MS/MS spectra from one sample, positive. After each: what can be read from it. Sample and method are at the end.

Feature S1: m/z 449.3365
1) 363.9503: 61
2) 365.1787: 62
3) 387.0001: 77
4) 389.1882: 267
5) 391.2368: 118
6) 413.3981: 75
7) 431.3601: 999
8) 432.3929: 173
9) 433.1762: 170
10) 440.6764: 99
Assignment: Tentative composition C26H45N2O4+. This scan alone may not settle the call. Much of the strong signal is not assigned to this ion. Retention 685 s.

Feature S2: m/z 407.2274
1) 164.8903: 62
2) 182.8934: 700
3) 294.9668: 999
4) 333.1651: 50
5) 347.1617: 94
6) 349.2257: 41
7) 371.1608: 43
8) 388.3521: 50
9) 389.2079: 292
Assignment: Tentative composition C20H39O4S2+. This scan alone may not settle the call. Much of the strong signal is not assigned to this ion. Retention 686 s.

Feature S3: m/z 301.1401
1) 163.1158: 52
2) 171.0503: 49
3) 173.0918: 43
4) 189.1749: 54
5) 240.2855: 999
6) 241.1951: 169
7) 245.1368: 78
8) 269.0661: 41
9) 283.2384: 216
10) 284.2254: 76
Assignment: The ion is C16H22NaO4+. This ion alone may not settle the call. Retention 688 s.

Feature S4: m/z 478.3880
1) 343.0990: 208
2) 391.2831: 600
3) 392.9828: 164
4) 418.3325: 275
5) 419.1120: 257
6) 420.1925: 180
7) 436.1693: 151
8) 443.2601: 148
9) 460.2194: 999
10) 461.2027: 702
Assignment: Tentative composition C29H52NO4+. Much of the strong signal is not assigned to this ion. Retention 689 s.

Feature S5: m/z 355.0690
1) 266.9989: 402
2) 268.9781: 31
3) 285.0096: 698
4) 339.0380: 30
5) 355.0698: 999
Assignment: Reads as siloxane background ion. (p = 0.95). Retention 699 s.

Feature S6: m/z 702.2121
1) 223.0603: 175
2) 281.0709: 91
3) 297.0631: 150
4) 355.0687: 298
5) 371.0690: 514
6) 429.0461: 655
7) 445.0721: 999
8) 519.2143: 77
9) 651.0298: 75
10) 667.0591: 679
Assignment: Reads as siloxane background ion. This scan alone may not settle the call. (p = 0.93). Retention 707 s.

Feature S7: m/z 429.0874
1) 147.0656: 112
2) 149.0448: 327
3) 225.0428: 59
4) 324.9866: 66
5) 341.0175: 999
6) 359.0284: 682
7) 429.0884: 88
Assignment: Reads as siloxane background ion. (p = 0.95). Retention 711 s.

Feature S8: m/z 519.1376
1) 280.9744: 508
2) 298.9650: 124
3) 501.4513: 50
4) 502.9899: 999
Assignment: Reads as siloxane background ion. This scan alone may not settle the call. (p = 0.93). Retention 726 s.

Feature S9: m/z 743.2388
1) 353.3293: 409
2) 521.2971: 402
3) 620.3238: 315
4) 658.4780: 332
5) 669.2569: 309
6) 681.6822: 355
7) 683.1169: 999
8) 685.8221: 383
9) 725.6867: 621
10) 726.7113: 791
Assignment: Tentative composition C33H43O19+. This scan alone may not settle the call. Much of the strong signal is not assigned to this ion. Retention 729 s.

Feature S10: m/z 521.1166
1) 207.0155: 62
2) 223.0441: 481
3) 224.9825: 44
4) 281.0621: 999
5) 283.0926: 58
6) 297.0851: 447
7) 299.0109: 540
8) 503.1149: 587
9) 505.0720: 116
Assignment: Reads as siloxane background ion. This scan alone may not settle the call. (p = 0.93). Retention 730 s.

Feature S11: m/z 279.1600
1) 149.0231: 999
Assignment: Ion C16H23O4+, likely [M+H]+ of C16H22O4; structure open. This scan alone may not settle the call. (p = 0.75). Retention 732 s.
Ranked candidates for C16H22O4 [M+H]+: Dibutyl phthalate, CCCCOC(=O)c1ccccc1C(=O)OCCCC (0.24); Diisobutyl phthalate, CC(C)COC(=O)c1ccccc1C(=O)OCC(C)C (0.06); Octyl hydrogen phthalate, CCCCCCCCOC(=O)c1ccccc1C(=O)O (0.05); something else (0.65)
Peak assignments: 149.0231 C8H5O3+

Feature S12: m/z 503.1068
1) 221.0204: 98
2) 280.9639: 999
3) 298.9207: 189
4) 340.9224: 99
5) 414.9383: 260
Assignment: Reads as inorganic or metal-containing ion. (p = 0.80). Retention 734 s.

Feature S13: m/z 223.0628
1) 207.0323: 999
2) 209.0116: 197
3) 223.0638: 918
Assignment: Reads as siloxane background ion. (p = 0.95). Retention 736 s.

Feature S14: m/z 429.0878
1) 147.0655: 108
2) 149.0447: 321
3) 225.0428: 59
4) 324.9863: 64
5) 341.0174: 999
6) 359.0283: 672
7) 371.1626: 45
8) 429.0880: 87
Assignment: Reads as siloxane background ion. (p = 0.95). Retention 750 s.

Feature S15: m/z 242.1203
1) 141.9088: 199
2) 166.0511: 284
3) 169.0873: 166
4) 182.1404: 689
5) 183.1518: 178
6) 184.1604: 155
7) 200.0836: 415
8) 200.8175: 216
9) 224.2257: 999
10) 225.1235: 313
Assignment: Tentative composition C12H20NO2S+. This scan alone may not settle the call. Much of the strong signal is not assigned to this ion. Retention 753 s.

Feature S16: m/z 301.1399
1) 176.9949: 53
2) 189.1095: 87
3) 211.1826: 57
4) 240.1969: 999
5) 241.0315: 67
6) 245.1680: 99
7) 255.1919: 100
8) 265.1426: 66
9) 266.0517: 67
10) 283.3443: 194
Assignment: Tentative composition C16H22NaO4+. This scan alone may not settle the call. Retention 759 s.

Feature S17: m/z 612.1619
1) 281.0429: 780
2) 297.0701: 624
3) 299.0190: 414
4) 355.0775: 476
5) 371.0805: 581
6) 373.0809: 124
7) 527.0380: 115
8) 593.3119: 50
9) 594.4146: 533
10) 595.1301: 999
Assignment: Reads as siloxane background ion. This scan alone may not settle the call. (p = 0.93). Retention 762 s.

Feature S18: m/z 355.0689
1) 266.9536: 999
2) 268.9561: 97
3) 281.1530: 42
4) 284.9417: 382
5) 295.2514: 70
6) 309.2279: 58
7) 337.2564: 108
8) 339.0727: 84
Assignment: Reads as siloxane background ion. This scan alone may not settle the call. (p = 0.93). Retention 765 s.

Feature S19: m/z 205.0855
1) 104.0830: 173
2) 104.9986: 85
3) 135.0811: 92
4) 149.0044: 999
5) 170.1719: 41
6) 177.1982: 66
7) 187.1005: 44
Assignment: Tentative composition C12H13O3+. This scan alone may not settle the call. Much of the strong signal is not assigned to this ion. Retention 768 s.

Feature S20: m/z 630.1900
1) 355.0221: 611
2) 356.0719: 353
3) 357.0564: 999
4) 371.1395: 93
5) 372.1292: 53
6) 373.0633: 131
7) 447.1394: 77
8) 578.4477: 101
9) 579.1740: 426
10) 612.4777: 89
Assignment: Reads as siloxane background ion. This scan alone may not settle the call. (p = 0.93). Retention 772 s.

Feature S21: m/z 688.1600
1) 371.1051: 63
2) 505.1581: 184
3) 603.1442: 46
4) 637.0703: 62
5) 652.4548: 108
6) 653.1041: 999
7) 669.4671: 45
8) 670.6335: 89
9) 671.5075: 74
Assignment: Reads as siloxane background ion. This scan alone may not settle the call. (p = 0.88). Retention 778 s.

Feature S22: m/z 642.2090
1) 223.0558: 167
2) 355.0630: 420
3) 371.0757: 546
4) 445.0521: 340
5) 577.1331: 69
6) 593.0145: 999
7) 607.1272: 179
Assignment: Reads as siloxane background ion. This scan alone may not settle the call. (p = 0.93). Retention 779 s.

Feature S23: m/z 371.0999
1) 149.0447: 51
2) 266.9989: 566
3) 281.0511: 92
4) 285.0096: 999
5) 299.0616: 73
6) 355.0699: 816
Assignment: Reads as siloxane background ion. This scan alone may not settle the call. (p = 0.93). Retention 782 s.

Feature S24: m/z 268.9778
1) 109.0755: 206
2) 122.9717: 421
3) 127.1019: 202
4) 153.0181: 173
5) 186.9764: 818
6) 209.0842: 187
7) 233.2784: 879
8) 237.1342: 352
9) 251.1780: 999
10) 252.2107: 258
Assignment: Reads as inorganic or metal-containing ion. This scan alone may not settle the call. (p = 0.78). Retention 785 s.

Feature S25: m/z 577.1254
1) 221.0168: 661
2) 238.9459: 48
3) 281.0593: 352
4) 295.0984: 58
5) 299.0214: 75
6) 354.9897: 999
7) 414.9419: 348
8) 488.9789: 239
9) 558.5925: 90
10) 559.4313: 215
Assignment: Reads as siloxane background ion. This scan alone may not settle the call. (p = 0.93). Retention 785 s.

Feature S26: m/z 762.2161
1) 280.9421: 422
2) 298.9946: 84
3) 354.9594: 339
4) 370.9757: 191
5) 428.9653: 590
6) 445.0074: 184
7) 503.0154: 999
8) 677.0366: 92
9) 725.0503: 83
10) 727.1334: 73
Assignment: Reads as siloxane background ion. This scan alone may not settle the call. (p = 0.93). Retention 799 s.

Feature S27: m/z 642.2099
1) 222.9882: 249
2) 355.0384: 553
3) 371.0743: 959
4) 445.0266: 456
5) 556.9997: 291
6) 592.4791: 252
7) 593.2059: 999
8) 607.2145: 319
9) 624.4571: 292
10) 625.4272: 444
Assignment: Reads as siloxane background ion. This scan alone may not settle the call. (p = 0.93). Retention 800 s.

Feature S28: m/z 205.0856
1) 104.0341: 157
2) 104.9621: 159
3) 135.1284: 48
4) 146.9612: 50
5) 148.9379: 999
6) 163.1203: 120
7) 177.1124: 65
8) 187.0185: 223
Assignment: Tentative composition C12H13O3+. This scan alone may not settle the call. Much of the strong signal is not assigned to this ion. Retention 809 s.

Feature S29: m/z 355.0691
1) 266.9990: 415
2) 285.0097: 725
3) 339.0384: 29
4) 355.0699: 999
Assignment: Reads as siloxane background ion. (p = 0.95). Retention 813 s.

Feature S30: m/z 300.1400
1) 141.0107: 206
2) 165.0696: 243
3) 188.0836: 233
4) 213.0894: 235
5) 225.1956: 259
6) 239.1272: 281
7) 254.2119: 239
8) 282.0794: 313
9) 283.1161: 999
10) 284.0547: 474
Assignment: Tentative composition C10H18N7O4+. Retention 817 s.

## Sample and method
Acquired on: LTQ Velos ETD
Method: LC-MS/MS lipidomics, positive mode
Run type: blank
Project: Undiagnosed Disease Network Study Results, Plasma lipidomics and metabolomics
